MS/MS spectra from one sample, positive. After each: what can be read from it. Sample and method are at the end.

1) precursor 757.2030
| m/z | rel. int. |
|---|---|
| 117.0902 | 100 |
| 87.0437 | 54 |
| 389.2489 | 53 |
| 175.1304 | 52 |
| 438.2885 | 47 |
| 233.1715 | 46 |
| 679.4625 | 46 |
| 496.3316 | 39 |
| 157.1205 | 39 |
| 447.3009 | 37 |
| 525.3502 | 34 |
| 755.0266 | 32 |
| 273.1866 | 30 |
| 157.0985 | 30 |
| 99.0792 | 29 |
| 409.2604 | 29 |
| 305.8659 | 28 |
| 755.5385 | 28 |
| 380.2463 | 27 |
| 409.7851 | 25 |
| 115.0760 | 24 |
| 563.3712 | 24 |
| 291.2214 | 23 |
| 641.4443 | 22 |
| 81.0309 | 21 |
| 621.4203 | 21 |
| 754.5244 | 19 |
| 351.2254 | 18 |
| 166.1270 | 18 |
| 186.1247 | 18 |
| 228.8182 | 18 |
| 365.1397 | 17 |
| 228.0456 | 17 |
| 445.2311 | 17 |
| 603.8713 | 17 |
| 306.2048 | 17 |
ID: Low-mass fragments fit 117.0902 C6H13O2+, 87.0437 C4H7O2+. Elutes at 554 s.

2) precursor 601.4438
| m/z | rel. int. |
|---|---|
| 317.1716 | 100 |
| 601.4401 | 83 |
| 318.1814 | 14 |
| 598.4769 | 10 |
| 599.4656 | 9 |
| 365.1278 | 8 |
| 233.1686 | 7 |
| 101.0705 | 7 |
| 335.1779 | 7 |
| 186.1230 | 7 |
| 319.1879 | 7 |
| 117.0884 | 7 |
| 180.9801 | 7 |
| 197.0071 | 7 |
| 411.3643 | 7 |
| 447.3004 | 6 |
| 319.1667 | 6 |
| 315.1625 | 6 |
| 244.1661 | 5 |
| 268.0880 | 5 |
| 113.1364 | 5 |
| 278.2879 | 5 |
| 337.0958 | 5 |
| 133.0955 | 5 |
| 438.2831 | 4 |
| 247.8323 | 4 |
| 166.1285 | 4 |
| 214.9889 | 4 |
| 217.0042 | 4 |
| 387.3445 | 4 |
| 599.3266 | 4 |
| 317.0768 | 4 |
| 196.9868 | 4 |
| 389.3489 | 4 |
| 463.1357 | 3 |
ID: Best ion formula, uncertain: C37H61O6+. A better scan would help confirm this. Elutes at 553 s.
Peaks: 601.4401 precursor | 319.1879 C19H27O4+ | 319.1667 C22H23O2+ | 318.1814 C19H26O4+• | 317.1716 C19H25O4+ | 197.0071 C8H5O6+

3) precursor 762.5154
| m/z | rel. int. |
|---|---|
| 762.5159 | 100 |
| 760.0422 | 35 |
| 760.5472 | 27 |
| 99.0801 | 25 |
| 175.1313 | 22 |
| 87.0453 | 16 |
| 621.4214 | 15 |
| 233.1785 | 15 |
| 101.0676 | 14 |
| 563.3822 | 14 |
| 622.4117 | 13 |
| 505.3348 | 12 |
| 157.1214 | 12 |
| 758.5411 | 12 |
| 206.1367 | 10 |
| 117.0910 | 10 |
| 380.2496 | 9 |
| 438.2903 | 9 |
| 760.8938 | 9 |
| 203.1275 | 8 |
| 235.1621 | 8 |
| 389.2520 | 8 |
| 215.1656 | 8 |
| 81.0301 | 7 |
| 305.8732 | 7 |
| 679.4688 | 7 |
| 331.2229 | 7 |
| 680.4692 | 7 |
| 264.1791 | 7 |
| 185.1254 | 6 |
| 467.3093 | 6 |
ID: Low-mass fragments fit 157.1214 C9H17O2+, 99.0801 C6H11O+. Elutes at 556 s.

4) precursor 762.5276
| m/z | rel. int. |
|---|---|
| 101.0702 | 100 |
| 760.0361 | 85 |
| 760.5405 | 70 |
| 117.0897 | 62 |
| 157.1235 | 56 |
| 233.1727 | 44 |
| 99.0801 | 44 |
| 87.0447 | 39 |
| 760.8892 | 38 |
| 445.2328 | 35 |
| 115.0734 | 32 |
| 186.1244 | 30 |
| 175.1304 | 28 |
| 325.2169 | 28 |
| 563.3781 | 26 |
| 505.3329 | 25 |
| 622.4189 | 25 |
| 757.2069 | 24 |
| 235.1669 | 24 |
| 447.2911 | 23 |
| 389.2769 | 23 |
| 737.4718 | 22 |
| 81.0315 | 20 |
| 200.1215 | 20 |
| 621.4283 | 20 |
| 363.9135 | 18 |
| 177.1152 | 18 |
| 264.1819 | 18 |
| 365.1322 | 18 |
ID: Low-mass fragments fit 101.0702 C4H9N2O+, 99.0801 C6H11O+. Elutes at 555 s.

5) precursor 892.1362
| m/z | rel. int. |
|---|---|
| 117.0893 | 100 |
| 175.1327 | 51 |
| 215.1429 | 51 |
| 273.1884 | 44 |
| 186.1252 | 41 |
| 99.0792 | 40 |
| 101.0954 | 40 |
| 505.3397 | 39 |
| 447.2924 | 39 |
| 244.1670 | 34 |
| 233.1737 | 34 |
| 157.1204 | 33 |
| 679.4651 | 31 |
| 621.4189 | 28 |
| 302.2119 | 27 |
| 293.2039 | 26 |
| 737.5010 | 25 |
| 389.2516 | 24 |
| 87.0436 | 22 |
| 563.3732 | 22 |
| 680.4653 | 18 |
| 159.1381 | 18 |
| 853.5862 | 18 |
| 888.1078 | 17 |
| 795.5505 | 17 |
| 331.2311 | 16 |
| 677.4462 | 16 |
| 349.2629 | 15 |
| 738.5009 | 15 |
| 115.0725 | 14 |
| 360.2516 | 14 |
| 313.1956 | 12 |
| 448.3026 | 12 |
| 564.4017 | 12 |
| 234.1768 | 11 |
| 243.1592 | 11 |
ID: Low-mass fragments fit 101.0954 C6H13O+, 87.0436 C4H7O2+. Elutes at 557 s.

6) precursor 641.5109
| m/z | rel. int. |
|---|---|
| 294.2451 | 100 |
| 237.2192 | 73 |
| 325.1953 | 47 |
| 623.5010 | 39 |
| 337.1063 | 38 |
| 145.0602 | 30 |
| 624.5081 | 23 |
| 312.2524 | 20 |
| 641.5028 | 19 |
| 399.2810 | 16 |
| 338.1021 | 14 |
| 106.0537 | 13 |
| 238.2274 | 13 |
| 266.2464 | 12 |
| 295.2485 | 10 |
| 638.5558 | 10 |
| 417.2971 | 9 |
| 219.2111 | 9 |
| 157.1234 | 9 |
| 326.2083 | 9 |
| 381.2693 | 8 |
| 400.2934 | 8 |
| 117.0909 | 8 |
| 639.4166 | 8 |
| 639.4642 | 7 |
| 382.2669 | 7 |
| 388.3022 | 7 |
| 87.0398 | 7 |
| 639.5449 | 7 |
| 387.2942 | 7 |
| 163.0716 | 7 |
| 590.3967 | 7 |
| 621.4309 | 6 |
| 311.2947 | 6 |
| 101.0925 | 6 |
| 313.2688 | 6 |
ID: Composition C36H69N2O7+; not identified further. Elutes at 552 s.

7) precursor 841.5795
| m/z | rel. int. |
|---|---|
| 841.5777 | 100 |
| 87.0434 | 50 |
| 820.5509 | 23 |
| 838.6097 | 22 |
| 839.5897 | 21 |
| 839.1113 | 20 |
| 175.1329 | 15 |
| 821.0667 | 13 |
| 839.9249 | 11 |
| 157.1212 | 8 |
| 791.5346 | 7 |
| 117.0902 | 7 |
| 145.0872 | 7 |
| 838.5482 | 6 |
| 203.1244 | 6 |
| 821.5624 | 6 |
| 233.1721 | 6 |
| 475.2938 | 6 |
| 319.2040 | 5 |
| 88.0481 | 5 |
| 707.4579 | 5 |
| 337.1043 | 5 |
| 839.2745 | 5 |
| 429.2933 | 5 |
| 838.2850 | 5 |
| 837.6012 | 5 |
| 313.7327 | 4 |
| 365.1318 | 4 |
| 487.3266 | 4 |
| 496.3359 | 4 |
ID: Low-mass fragments fit 157.1212 C9H17O2+, 117.0902 C6H13O2+, 87.0434 C4H7O2+. Elutes at 553 s.

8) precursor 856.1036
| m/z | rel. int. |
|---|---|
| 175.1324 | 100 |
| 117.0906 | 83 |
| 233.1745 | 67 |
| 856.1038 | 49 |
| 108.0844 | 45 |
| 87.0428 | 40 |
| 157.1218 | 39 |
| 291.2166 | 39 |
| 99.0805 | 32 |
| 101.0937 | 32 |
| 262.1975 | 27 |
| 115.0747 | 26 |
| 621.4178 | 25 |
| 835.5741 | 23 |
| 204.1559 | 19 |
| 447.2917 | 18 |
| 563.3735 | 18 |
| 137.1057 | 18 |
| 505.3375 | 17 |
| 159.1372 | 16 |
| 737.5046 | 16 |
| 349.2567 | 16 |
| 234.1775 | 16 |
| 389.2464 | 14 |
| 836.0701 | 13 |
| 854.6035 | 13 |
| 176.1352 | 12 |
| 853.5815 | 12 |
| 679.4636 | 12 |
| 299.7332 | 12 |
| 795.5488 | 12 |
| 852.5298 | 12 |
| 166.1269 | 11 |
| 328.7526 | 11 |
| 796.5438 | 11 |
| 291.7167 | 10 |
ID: Low-mass fragments fit 159.1372 C9H19O2+, 157.1218 C9H17O2+, 117.0906 C6H13O2+, 115.0747 C6H11O2+. Elutes at 552 s.

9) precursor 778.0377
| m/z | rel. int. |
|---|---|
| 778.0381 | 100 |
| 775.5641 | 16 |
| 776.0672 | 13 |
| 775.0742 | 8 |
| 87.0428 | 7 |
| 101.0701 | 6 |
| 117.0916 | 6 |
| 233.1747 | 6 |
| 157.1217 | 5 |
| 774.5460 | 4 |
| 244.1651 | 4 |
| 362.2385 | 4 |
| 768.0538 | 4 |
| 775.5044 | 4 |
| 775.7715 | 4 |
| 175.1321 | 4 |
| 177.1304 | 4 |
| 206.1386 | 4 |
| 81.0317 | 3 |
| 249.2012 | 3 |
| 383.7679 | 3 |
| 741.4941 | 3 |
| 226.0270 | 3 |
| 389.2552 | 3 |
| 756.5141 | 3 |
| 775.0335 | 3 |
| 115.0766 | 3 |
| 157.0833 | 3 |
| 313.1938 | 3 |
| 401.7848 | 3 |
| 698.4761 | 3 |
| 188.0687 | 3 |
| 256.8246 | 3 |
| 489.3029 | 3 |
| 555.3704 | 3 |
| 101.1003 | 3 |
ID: Low-mass fragments fit 157.1217 C9H17O2+, 101.0701 C4H9N2O+. Elutes at 556 s.

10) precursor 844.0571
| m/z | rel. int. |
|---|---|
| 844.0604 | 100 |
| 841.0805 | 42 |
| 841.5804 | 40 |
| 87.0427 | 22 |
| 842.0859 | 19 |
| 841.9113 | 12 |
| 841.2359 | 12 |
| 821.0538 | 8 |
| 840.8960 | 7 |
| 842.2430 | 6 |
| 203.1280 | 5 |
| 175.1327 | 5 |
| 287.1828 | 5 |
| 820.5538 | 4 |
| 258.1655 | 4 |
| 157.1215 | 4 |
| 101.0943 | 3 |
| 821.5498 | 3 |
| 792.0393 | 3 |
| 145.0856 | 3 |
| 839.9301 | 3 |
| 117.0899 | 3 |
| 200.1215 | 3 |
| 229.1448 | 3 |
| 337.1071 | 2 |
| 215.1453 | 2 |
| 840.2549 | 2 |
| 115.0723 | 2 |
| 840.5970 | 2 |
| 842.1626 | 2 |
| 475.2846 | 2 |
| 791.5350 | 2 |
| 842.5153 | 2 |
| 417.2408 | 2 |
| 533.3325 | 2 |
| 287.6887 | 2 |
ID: Low-mass fragments fit 157.1215 C9H17O2+, 145.0856 C7H13O3+. Elutes at 553 s.

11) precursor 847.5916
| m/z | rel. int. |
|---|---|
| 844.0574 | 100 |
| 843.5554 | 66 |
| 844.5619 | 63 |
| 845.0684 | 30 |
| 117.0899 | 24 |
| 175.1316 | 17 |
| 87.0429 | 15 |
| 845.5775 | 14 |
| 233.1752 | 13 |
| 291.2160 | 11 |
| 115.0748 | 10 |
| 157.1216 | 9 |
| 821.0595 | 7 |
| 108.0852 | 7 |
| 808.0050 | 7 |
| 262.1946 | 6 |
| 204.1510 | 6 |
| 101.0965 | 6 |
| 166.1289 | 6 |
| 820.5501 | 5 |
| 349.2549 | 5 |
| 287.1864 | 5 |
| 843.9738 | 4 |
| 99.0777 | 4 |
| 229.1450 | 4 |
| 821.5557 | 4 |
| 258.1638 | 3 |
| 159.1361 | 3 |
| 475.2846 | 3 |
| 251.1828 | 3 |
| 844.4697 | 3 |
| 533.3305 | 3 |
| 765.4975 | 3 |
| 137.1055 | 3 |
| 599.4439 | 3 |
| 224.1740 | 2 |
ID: Low-mass fragments fit 157.1216 C9H17O2+, 115.0748 C6H11O2+, 87.0429 C4H7O2+. Elutes at 553 s.

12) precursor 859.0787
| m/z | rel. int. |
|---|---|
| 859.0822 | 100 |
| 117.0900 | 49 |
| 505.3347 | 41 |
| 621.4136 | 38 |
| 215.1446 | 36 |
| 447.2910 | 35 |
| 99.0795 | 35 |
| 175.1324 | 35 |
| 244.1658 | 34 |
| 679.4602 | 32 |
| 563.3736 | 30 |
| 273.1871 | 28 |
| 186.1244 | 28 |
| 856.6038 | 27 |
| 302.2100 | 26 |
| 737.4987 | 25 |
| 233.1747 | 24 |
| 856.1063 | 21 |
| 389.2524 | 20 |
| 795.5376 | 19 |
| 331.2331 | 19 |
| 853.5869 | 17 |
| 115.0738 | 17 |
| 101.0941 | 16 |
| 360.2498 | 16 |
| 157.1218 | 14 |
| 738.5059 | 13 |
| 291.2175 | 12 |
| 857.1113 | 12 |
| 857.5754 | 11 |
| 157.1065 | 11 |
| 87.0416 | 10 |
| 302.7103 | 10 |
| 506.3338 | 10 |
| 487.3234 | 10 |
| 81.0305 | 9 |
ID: Low-mass fragments fit 157.1218 C9H17O2+, 117.0900 C6H13O2+, 99.0795 C6H11O+. Elutes at 553 s.

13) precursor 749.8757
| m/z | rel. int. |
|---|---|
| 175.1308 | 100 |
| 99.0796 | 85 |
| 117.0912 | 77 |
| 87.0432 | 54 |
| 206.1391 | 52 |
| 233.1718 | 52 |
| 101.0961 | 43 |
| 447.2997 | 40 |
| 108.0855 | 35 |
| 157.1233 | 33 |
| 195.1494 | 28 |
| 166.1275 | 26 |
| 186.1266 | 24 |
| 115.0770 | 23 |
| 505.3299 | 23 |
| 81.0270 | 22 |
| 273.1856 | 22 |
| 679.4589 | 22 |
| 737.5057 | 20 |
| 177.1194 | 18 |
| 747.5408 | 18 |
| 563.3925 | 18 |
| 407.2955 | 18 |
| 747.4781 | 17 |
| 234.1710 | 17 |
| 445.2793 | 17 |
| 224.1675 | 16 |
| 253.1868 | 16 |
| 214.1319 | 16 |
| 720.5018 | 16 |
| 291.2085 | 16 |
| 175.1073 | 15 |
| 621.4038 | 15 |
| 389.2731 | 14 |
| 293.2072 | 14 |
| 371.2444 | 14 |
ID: Low-mass fragments fit 99.0796 C6H11O+, 87.0432 C4H7O2+. Elutes at 554 s.

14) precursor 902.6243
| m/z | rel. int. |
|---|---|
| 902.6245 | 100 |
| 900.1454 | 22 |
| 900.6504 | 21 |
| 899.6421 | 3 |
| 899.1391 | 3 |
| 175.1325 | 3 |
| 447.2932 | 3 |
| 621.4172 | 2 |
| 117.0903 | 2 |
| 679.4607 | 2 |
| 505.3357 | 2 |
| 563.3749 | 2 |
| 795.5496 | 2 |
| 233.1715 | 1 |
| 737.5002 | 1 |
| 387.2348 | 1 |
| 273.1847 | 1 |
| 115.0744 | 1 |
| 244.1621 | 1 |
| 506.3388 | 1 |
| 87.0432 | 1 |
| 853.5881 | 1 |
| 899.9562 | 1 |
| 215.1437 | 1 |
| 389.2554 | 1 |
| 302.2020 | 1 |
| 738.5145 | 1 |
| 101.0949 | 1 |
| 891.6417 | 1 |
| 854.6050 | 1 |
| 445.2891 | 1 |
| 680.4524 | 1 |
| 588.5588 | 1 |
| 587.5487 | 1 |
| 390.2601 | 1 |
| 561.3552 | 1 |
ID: Low-mass fragments fit 117.0903 C6H13O2+, 115.0744 C6H11O2+, 87.0432 C4H7O2+. Elutes at 557 s.

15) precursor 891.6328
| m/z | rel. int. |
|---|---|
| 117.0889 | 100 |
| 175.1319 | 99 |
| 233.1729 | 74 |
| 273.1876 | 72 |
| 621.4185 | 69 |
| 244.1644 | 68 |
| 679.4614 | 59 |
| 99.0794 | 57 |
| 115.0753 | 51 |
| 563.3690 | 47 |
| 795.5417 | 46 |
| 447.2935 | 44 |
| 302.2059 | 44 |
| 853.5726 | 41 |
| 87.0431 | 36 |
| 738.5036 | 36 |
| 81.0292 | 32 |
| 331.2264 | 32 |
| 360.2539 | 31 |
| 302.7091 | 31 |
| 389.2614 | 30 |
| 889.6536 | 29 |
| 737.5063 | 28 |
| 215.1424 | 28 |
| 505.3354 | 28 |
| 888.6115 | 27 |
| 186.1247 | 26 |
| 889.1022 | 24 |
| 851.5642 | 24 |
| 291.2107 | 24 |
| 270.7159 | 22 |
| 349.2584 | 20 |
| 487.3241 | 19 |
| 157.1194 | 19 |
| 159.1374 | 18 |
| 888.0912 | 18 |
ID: Low-mass fragments fit 159.1374 C9H19O2+, 87.0431 C4H7O2+. Elutes at 556 s.

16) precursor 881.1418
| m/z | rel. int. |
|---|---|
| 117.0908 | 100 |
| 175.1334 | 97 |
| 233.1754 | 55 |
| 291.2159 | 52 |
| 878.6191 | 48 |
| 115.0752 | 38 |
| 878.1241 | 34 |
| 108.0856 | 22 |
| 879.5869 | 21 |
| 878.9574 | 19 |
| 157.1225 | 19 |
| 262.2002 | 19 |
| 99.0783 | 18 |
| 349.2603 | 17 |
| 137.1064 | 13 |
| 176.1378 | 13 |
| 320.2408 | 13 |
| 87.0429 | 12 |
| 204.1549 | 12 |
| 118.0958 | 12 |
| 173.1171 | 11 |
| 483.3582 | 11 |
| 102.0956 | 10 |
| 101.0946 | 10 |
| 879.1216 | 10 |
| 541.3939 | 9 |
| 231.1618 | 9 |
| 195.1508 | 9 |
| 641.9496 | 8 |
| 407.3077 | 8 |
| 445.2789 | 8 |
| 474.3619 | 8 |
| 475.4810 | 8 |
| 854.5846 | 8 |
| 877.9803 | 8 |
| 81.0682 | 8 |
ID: Low-mass fragments fit 137.1064 C8H13N2+, 117.0908 C6H13O2+, 115.0752 C6H11O2+, 87.0429 C4H7O2+. Elutes at 557 s.

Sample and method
Organism or sample type: Homo sapiens
MS platform: maXis
Study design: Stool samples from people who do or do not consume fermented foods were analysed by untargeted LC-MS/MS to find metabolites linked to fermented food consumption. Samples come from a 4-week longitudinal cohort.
Run details: material: feces
Dataset: Danone fermentation study
Keywords: fecal, fermentation, fermented foods
MassIVE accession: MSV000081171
